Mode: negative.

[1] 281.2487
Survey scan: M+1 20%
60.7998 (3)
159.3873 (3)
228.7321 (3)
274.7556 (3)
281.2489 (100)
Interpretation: The ion is C18H33O2-. This scan alone may not settle the call. tR 230 s. Collision energy 77.

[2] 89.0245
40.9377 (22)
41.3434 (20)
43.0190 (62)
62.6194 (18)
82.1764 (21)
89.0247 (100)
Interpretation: The ion is C3H5O3-. tR 230 s. Collision energy 77.

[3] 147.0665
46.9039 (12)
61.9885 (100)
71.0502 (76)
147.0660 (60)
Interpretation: The ion is C6H11O4-. The spectrum may be mixed. tR 230 s. Collision energy 77.

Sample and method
Sample origin: Escherichia coli
MS platform: Thermo Orbitrap Exploris 240
Material: bacterial cell pellet
Dose: 4x MIC
Time: 0 h
Strain: clinical isolate
Project: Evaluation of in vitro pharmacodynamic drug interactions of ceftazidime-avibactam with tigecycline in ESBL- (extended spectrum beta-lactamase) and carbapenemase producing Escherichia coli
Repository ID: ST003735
